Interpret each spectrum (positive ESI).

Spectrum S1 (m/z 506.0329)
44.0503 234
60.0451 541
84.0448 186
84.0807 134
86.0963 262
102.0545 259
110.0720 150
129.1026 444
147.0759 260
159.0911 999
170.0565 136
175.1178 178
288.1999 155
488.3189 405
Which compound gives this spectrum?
By mass alone: 159.0911 C10H11N2+, 102.0545 C4H8NO2+, 86.0963 C5H12N+, 84.0807 C5H10N+, 84.0448 C4H6NO+, 60.0451 C2H6NO+, 44.0503 C2H6N+.

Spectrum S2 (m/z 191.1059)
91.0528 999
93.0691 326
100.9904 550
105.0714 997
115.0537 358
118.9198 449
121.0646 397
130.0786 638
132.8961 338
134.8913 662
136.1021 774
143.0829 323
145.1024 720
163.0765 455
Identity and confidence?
By mass alone: 115.0537 C9H7+.

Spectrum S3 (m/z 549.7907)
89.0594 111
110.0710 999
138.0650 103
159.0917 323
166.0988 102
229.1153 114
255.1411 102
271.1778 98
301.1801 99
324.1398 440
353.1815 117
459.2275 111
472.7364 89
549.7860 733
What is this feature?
By mass alone: 89.0594 C4H9O2+.

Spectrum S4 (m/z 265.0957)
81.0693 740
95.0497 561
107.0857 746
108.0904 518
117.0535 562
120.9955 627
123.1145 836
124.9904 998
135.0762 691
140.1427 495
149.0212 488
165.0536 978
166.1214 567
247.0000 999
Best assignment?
By mass alone: 117.0535 C5H9O3+, 107.0857 C8H11+, 95.0497 C6H7O+.

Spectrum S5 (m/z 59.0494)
41.0384 47 C3H5+ loss of H2O
42.0345 893
43.0187 999 C2H3O+ loss of CH4
44.0263 383
44.0501 426
52.6215 94
59.0481 462 precursor
Which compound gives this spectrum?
Ion formula probably C3H7O+.
Ranked candidates for C3H6O [M+H]+: Propanal, CCC=O: 16%; something else: 84%

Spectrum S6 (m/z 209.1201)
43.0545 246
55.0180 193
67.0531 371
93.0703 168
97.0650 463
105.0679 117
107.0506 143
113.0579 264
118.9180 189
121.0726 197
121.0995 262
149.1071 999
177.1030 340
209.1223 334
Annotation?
By mass alone: 43.0545 C3H7+.

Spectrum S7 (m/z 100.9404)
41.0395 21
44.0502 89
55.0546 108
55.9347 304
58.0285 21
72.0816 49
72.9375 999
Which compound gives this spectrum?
Likely inorganic or metal-containing ion.

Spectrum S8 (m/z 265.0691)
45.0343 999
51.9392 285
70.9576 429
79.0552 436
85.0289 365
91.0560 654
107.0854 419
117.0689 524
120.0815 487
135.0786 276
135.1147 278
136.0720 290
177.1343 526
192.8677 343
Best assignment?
By mass alone: 107.0854 C8H11+, 85.0289 C4H5O2+, 79.0552 C6H7+, 45.0343 C2H5O+.

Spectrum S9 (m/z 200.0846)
57.0703 260 C4H9+
67.9355 145
71.0505 129
72.9374 363
84.0803 361 C5H10N+
86.0959 139 C5H12N+
95.0864 145 C7H11+
116.0275 164 C3H6N3S+ loss of C5H8O
129.1021 172 C6H13N2O+ loss of C2HNS
130.0420 154 C4H8N3S+ loss of C4H6O
144.1375 203
168.8686 220
172.0901 999 C7H14N3S+ loss of CO
200.0833 427 precursor
Which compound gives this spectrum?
Likely formula C8H13N3OS ([M+H]+, ion C8H14N3OS+).
Ranked candidates for C8H13N3OS [M+H]+: Metribuzin-desamino, CSc1nnc(C(C)(C)C)c(=O)[nH]1: 26%; something else: 74%

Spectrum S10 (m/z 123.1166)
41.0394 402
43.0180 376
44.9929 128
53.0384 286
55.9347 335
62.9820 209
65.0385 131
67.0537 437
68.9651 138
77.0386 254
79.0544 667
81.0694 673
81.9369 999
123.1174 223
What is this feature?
Ion formula probably C9H15+.

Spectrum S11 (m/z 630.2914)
72.0813 999 C4H10N+
120.0802 627 C8H10N+
204.0817 245 C15H10N+
272.1241 317 C11H18N3O5+
363.1781 279
421.1672 264
463.2453 225
561.7800 278
570.7919 390
571.2991 287
612.8074 608
613.3041 304
621.8134 379
630.2888 369 precursor
What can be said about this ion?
Ion formula probably C34H40N5O7+.

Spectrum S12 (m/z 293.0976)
55.0529 170 C4H7+
60.0454 260 C2H6NO+
86.0961 228 C5H12N+
101.1140 260
102.0538 137 C4H8NO2+
114.0553 196 C5H8NO2+
114.9826 263
132.0678 146
137.0459 999
161.0619 152
163.0367 158
191.0222 153
195.9493 245
275.1542 188
Identity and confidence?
Tentatively EDTA, O=C(O)CN(CCN(CC(=O)O)CC(=O)O)CC(=O)O (C10H16N2O8, [M+H]+).
Ranked candidates for C10H16N2O8 [M+H]+: EDTA, O=C(O)CN(CCN(CC(=O)O)CC(=O)O)CC(=O)O: 56%; something else: 44%

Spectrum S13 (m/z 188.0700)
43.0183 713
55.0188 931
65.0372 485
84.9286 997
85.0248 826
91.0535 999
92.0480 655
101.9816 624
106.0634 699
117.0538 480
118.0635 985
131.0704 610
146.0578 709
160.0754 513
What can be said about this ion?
Ion formula C11H10NO2+; adduct and structure open. Some main peaks are unassigned, so the spectrum may be mixed.

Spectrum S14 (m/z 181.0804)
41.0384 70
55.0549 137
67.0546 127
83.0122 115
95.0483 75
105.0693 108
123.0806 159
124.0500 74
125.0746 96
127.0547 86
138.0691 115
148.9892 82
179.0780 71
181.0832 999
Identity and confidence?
By mass alone: 105.0693 C8H9+, 67.0546 C5H7+, 55.0549 C4H7+, 41.0384 C3H5+.

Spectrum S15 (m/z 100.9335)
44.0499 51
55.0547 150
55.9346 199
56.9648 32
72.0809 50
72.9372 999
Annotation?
Unknown.

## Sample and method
Sample origin: Homo sapiens
Instrument: 6545 Q-TOF LC/MS
Data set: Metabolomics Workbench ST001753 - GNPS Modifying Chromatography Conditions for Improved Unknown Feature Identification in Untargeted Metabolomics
